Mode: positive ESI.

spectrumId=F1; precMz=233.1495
86.097 = 5795 <C5H12N+ (C5H9NO4 lost)>
120.065 = 1405 <C4H10NO3+ (C6H11NO lost)>
126.053 = 567
132.102 = 2644 <C6H14NO2+ (C4H7NO2 lost)>
152.071 = 638 <C8H10NO2+ (C2H11NO2 lost)>
162.075 = 756 <C6H12NO4+ (C4H9N lost)>
187.145 = 531
188.119 = 602
198.074 = 626
204.088 = 519
214.106 = 756
215.120 = 590
215.141 = 968
233.150 = 9999 <precursor>
Call: C10H21N2O4+; most likely C10H20N2O4 as [M+H]+. No structure assigned. Class: Carboxylic acids and derivatives. Retention time: 0.6 min.

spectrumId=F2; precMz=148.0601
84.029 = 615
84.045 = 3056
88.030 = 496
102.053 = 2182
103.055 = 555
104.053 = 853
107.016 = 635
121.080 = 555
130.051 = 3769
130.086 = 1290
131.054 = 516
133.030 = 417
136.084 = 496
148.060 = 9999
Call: Ion formula C5H10NO4+; adduct and structure open. This scan alone may not settle the call. Retention time: 0.5 min.

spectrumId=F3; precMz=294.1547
120.082 = 737
138.055 = 1693 <C7H8NO2+ (C5H16O5 lost)>
161.068 = 956
186.076 = 667
210.115 = 667
212.128 = 897 <C11H18NO3+ (CH6O4 lost)>
230.139 = 2121 <C11H20NO4+ (CH2O2 + H2O lost)>
231.145 = 538
248.150 = 1324
258.136 = 3117
276.106 = 1045
276.144 = 9999 <C12H22NO6+ (H2O lost)>
277.145 = 1454
294.154 = 2788 <precursor>
Call: C12H24NO7+; most likely C12H23NO7 as [M+H]+. No structure assigned. Retention time: 0.6 min.

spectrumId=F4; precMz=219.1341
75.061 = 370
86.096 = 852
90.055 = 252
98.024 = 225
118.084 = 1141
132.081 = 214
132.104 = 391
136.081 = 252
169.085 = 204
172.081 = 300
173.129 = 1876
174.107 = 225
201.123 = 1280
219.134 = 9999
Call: C9H19N2O4+; most likely C9H18N2O4 as [M+H]+. No structure assigned. Retention time: 0.5 min.

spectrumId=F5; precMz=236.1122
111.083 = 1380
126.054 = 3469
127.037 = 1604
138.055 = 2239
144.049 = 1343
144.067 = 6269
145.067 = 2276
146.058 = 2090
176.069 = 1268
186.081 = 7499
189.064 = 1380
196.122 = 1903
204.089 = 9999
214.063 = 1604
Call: Ion formula C9H18NO6+; adduct and structure open. This scan alone may not settle the call. Retention time: 0.5 min.

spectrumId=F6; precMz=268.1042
84.077 = 392
86.098 = 447
110.071 = 1232 <C5H8N3+ (C5H6N2O4 lost)>
132.101 = 458
136.025 = 425
136.061 = 9999
137.046 = 5092 <C5H5N4O+ (C5H9NO3 lost)>
138.048 = 403
152.056 = 1581 <C5H6N5O+ (C5H8O3 lost)>
153.043 = 600
182.084 = 392
190.101 = 414
197.054 = 425
268.102 = 3838 <precursor>
Call: [M+H]+ of C10H13N5O4, probably Adenosine, Nc1ncnc2c1ncn2C1OC(CO)C(O)C1O. Class: Purine nucleosides. Retention time: 0.5 min.
Candidates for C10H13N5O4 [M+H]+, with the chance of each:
- Adenosine, Nc1ncnc2c1ncn2C1OC(CO)C(O)C1O 75%
- none of these 25%

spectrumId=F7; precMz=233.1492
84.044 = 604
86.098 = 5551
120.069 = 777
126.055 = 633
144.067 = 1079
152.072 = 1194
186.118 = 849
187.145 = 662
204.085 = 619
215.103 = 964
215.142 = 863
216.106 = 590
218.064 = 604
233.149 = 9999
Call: Best ion formula, uncertain: C10H21N2O4+. Retention time: 0.5 min.

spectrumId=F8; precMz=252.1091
84.080 = 506 <C5H10N+ (C5H4N4O3 lost)>
86.097 = 271
113.027 = 211
117.059 = 374
119.033 = 283
136.061 = 9999 <C5H6N5+ (C5H8O3 lost)>
137.002 = 211
137.045 = 2375 <C5H5N4O+ (C5H9NO2 lost)>
149.013 = 241
152.063 = 277
212.051 = 217
215.128 = 211
233.102 = 277
252.108 = 1929 <precursor>
Call: [M+H]+ of C10H13N5O3; best candidate, uncertain: Deoxyadenosine, Nc1ncnc2c1ncn2C1CC(O)C(CO)O1. Retention time: 0.5 min.
Candidates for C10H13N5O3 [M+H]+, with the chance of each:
- Deoxyadenosine, Nc1ncnc2c1ncn2C1CC(O)C(CO)O1 57%
- 5'-deoxyadenosine, CC1OC(n2cnc3c(N)ncnc32)C(O)C1O 4%
- cordycepin, Nc1ncnc2c1ncn2C1OC(CO)CC1O 4%
- none of these 35%

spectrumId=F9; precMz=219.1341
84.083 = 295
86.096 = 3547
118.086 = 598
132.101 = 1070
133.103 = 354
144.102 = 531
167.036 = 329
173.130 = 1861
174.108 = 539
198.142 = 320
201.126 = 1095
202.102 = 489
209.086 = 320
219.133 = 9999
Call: C9H19N2O4+; most likely C9H18N2O4 as [M+H]+. No structure assigned. Retention time: 0.5 min.

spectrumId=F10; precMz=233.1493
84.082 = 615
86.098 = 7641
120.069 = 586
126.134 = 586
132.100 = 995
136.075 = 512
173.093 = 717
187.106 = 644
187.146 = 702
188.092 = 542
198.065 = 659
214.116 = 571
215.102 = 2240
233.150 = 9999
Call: C10H21N2O4+; most likely C10H20N2O4 as [M+H]+. No structure assigned. Retention time: 0.5 min.

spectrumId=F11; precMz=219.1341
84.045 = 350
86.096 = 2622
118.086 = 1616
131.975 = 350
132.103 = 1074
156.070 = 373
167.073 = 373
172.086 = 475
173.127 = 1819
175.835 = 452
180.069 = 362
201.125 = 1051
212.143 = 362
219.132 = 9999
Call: C9H19N2O4+; most likely C9H18N2O4 as [M+H]+. No structure assigned. Retention time: 0.5 min.

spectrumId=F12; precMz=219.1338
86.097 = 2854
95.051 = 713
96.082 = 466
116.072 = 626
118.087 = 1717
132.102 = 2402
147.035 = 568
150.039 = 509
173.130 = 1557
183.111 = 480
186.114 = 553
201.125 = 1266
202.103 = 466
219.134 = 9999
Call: C9H19N2O4+; most likely C9H18N2O4 as [M+H]+. No structure assigned. Retention time: 0.5 min.

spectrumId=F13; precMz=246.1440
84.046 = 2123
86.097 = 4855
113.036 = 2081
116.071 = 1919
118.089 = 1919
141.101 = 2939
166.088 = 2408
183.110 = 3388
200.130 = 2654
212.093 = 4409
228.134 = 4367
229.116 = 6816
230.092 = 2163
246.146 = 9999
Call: Best ion formula, uncertain: C10H20N3O4+. This scan alone may not settle the call. Retention time: 0.5 min.

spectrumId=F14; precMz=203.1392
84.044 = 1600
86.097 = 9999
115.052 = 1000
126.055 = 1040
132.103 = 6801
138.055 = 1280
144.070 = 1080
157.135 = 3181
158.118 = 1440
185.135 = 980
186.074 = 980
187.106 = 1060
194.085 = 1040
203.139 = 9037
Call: C9H19N2O3+; most likely C9H18N2O3 as [M+H]+. No structure assigned. Retention time: 0.5 min.

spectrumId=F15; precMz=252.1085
117.053 = 589
119.034 = 227
121.066 = 186
135.018 = 176
136.062 = 9999 <C5H6N5+ (C5H8O3 lost)>
137.046 = 2372 <C5H5N4O+ (C5H9NO2 lost)>
138.054 = 227
162.090 = 171
190.117 = 207
226.035 = 191
228.123 = 171
233.042 = 202
234.121 = 258
252.109 = 2812 <precursor>
Call: [M+H]+ of C10H13N5O3; best candidate, uncertain: Deoxyadenosine, Nc1ncnc2c1ncn2C1CC(O)C(CO)O1. Retention time: 0.6 min.
Candidates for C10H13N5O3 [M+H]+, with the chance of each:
- Deoxyadenosine, Nc1ncnc2c1ncn2C1CC(O)C(CO)O1 52%
- cordycepin, Nc1ncnc2c1ncn2C1OC(CO)CC1O 10%
- 5'-deoxyadenosine, CC1OC(n2cnc3c(N)ncnc32)C(O)C1O 7%
- none of these 31%

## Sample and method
Source: Mus musculus
MS platform: maXis
Study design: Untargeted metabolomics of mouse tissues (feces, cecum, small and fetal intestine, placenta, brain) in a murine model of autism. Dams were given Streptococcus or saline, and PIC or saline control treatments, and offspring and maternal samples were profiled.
Run details: material: cecum; treatment: saline control
Data set: CalTech murine model autism study
